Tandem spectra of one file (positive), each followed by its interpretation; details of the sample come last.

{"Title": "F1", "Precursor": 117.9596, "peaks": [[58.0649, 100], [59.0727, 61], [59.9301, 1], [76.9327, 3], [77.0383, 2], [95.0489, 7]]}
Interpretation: No formula scored well. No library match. Retention 631 s.

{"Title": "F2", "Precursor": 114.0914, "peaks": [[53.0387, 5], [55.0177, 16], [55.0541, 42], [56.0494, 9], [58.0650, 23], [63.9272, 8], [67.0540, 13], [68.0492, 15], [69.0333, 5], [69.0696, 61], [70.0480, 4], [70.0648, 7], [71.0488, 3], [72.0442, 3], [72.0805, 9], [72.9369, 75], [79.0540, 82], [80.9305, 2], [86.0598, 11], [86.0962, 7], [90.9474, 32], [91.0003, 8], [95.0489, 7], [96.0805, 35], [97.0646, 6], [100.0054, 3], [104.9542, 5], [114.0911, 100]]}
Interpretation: Likely formula C6H11NO ([M+H]+, ion C6H12NO+). Retention 631 s.
Ranked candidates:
- Caprolactam, OC1=NCCCCC1 as [M+H]+ 0.12
- Aminocaproic acid, NCCCCCC(=O)O as [M+H-H2O]+ 0.04
- Leucine, CC(C)CC(N)C(=O)O as [M+H-H2O]+ 0.04
- 3-iminohexan-2-one, CCCC(=N)C(C)=O as [M+H]+ 0.03
- other 0.77
Annotated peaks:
- 53.0387 C4H5+
- 55.0177 C3H3O+
- 55.0541 C4H7+
- 56.0494 C3H6N+
- 58.0650 C3H8N+
- 67.0540 C5H7+
- 68.0492 C4H6N+
- 69.0333 C4H5O+
- 69.0696 C5H9+
- 70.0648 C4H8N+
- 71.0488 C4H7O+
- 72.0805 C4H10N+
- 79.0540 C6H7+
- 86.0598 C4H8NO+
- 86.0962 C5H12N+
- 96.0805 C6H10N+
- 97.0646 C6H9O+
- 114.0911 C6H12NO+ (precursor)

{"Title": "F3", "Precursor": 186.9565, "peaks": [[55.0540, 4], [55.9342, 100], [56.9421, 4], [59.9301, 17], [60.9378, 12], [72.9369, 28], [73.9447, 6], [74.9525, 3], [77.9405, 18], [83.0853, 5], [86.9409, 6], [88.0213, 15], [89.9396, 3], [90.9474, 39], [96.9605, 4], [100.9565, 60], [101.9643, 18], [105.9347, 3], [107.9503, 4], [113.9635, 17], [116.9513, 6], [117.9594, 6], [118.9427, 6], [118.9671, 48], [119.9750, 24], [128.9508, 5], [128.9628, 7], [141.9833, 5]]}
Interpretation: Reads as inorganic or metal-containing ion. Retention 631 s.

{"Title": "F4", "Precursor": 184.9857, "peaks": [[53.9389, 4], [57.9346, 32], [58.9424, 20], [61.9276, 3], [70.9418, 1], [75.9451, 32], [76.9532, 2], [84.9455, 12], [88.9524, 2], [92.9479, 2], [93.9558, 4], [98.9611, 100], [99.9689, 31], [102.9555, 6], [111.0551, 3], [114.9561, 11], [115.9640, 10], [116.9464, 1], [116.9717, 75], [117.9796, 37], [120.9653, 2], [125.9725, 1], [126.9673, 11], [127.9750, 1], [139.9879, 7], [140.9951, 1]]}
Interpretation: Reads as inorganic or metal-containing ion. Retention 633 s.

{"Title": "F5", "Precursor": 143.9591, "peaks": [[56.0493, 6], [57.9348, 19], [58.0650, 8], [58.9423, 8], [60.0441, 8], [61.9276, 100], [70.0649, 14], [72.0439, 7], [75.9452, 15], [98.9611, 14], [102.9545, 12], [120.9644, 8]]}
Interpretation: Reads as inorganic or metal-containing ion. Retention 634 s.

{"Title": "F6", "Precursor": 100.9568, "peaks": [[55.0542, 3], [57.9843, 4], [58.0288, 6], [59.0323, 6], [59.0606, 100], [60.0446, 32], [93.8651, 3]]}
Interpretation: No formula scored well. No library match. Retention 634 s.

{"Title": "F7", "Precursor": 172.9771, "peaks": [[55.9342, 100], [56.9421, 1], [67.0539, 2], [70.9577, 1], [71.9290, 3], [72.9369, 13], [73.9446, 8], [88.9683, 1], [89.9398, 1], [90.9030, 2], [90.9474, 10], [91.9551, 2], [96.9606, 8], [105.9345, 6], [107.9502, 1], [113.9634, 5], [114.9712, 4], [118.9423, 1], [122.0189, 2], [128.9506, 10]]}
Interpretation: Reads as inorganic or metal-containing ion. Retention 634 s.

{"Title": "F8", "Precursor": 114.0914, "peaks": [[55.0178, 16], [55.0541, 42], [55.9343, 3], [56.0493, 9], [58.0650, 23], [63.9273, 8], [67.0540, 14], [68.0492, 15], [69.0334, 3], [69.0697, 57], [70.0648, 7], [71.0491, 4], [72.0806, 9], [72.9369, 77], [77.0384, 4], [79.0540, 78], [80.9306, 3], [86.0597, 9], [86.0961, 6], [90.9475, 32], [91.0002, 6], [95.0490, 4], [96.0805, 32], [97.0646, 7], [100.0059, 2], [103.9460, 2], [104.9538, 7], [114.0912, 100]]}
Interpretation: Likely formula C6H11NO ([M+H]+, ion C6H12NO+). Retention 635 s.
Ranked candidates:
- Caprolactam, OC1=NCCCCC1 as [M+H]+ 0.12
- Aminocaproic acid, NCCCCCC(=O)O as [M+H-H2O]+ 0.04
- Leucine, CC(C)CC(N)C(=O)O as [M+H-H2O]+ 0.04
- 3-iminohexan-2-one, CCCC(=N)C(C)=O as [M+H]+ 0.03
- other 0.77
Annotated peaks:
- 55.0178 C3H3O+
- 55.0541 C4H7+
- 56.0493 C3H6N+
- 58.0650 C3H8N+
- 67.0540 C5H7+
- 68.0492 C4H6N+
- 69.0697 C5H9+
- 70.0648 C4H8N+
- 71.0491 C4H7O+
- 72.0806 C4H10N+
- 79.0540 C6H7+
- 86.0597 C4H8NO+
- 86.0961 C5H12N+
- 96.0805 C6H10N+
- 97.0646 C6H9O+
- 114.0912 C6H12NO+ (precursor)

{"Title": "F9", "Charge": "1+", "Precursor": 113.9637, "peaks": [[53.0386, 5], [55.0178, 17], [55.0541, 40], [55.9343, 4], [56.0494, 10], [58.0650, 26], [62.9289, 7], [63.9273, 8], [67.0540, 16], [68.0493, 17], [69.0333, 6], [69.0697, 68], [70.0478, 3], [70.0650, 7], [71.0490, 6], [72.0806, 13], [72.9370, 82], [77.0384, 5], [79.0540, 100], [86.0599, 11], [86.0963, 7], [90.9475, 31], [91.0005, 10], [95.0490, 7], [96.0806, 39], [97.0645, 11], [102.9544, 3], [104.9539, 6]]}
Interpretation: No formula scored well. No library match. Retention 638 s.

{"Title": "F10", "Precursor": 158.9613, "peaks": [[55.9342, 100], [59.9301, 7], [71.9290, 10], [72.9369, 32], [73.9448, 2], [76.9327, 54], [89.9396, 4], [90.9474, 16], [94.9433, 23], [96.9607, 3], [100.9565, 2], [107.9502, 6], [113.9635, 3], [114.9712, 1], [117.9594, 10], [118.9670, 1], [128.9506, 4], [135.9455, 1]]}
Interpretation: Reads as inorganic or metal-containing ion. Retention 638 s.

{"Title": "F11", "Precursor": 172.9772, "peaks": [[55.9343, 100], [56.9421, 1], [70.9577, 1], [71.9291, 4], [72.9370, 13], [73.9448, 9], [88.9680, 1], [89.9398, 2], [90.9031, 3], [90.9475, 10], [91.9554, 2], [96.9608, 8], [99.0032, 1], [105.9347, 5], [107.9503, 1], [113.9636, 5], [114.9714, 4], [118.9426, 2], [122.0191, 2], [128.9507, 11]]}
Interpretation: Reads as inorganic or metal-containing ion. Retention 638 s.

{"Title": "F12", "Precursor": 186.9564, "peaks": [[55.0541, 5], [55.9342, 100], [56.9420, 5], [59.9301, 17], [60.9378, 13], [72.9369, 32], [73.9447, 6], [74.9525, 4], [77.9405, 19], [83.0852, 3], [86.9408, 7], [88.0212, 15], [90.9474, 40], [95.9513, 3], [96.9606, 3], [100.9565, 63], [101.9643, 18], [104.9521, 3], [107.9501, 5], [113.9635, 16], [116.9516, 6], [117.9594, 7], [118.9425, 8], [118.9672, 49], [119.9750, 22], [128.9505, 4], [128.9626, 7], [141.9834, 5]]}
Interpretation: Reads as inorganic or metal-containing ion. Retention 639 s.

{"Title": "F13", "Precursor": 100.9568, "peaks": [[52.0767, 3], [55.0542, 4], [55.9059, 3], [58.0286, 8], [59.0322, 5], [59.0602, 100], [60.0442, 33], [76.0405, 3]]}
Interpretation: No formula scored well. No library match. Retention 639 s.

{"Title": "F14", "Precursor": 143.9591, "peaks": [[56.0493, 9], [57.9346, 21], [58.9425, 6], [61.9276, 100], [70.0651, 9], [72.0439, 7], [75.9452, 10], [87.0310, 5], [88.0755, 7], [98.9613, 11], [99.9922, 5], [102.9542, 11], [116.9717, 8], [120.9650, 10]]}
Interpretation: Reads as inorganic or metal-containing ion. Retention 639 s.

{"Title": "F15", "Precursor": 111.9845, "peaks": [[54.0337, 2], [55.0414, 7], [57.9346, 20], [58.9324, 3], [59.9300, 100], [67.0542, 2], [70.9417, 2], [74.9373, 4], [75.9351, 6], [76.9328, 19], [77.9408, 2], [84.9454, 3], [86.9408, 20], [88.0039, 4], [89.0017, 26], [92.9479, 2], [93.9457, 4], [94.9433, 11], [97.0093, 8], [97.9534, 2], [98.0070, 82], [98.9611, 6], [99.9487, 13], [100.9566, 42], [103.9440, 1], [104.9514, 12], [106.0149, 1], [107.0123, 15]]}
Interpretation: Reads as inorganic or metal-containing ion. Retention 639 s.

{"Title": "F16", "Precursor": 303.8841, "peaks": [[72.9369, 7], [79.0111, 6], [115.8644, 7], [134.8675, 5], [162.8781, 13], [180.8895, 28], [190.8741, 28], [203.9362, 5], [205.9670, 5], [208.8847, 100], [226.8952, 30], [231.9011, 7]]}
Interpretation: Reads as inorganic or metal-containing ion. Retention 640 s.

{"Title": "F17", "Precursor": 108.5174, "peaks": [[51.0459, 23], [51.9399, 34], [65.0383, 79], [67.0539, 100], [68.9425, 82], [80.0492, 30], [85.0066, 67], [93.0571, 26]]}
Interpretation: Reads as inorganic or metal-containing ion. A better scan would help confirm this. Retention 641 s.

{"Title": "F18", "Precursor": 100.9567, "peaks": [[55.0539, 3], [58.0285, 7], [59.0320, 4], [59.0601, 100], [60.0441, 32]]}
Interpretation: No formula scored well. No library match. Retention 642 s.

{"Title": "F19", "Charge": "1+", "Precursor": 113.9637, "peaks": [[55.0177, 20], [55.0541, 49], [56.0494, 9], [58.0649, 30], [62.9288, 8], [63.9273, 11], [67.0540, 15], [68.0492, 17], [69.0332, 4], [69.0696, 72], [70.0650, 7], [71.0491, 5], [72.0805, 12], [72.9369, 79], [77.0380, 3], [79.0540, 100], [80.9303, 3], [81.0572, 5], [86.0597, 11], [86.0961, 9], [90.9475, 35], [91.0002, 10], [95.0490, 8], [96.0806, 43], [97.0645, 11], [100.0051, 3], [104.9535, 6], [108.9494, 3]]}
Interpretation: No formula scored well. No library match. Retention 642 s.

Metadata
Organism: Piper
Mass spectrometer: Orbitrap ID-X
Preparation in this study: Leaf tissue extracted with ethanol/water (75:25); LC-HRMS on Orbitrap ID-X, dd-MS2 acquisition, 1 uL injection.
Extract: ethanol/water 75:25
Material: leaf
Method: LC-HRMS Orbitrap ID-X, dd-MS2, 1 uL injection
Title: Piper Plants LC-HRMS Screening
